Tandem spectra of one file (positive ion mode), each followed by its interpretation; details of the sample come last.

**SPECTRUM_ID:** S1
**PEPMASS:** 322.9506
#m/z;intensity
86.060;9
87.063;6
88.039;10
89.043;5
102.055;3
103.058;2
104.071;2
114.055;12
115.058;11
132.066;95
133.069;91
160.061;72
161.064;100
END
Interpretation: By mass alone: 114.055 C5H8NO2+, 88.039 C3H6NO2+, 86.060 C4H8NO+. Formula: undetermined. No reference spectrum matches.

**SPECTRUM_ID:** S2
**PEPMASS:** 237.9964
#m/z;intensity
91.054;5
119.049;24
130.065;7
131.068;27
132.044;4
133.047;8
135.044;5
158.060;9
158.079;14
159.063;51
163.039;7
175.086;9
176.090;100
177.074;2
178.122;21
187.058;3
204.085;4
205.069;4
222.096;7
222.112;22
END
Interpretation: Formula: undetermined. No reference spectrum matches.

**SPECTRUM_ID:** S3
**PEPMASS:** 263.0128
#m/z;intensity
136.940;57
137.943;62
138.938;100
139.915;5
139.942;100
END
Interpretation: Reads as inorganic or metal-containing ion. (p = 0.65).

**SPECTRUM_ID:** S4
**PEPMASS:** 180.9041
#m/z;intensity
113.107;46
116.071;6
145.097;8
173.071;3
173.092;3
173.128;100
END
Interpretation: Formula: undetermined. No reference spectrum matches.

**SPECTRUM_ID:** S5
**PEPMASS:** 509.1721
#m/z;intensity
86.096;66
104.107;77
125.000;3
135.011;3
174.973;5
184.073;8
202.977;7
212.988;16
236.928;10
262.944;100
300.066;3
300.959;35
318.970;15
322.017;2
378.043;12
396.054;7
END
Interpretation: By mass alone: 104.107 C5H14NO+, 86.096 C5H12N+. Often a marker: 104.107 (choline); isomers are possible. Formula: undetermined. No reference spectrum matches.

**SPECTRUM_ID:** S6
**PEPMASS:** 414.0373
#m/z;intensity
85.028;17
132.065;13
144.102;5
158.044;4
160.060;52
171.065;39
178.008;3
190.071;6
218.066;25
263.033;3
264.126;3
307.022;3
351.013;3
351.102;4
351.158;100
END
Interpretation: By mass alone: 132.065 C5H10NO3+, 85.028 C4H5O2+. Formula: undetermined. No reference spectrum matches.

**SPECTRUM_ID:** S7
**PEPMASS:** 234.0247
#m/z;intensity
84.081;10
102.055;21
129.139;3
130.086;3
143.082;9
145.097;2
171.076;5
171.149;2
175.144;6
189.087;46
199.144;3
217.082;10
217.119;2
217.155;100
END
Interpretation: Formula: undetermined. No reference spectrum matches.

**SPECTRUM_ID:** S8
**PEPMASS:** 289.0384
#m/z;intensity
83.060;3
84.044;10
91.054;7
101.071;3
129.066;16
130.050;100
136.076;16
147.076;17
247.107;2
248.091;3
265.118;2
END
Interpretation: By mass alone: 91.054 C7H7+, 84.044 C4H6NO+. Formula: undetermined. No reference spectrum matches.

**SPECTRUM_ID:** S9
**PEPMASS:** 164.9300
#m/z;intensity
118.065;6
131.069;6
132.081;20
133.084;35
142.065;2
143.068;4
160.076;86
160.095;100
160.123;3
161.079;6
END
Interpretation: Formula: undetermined. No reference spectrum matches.

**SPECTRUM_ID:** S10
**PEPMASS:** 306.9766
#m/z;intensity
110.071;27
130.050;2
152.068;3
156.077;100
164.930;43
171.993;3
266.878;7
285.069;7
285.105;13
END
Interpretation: Formula: undetermined. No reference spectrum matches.

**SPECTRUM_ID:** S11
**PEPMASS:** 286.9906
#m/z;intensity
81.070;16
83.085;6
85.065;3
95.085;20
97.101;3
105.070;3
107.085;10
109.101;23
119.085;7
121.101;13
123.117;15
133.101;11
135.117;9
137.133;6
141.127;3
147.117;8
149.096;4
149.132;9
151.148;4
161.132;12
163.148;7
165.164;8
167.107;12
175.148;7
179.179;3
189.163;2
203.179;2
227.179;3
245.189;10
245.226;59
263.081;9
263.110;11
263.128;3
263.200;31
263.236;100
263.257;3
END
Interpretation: By mass alone: 83.085 C6H11+, 81.070 C6H9+. Formula: undetermined. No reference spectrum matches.

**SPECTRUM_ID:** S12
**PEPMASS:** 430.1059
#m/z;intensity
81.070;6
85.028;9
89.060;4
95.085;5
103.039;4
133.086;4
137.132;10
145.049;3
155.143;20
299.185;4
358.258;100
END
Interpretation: By mass alone: 137.132 C10H17+, 85.028 C4H5O2+, 81.070 C6H9+. Formula: undetermined. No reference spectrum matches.

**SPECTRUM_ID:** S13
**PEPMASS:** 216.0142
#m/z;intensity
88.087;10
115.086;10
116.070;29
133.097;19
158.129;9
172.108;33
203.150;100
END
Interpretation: Formula: undetermined. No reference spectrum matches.

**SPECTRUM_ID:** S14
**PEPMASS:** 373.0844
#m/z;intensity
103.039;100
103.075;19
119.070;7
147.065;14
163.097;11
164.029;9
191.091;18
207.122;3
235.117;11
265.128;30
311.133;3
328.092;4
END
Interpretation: By mass alone: 119.070 C5H11O3+, 103.039 C4H7O3+. Formula: undetermined. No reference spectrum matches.

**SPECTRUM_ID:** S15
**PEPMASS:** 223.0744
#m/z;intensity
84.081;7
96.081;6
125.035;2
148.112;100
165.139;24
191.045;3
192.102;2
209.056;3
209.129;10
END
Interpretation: By mass alone: 148.112 C10H14N+, 96.081 C6H10N+, 84.081 C5H10N+. Formula: undetermined. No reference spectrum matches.
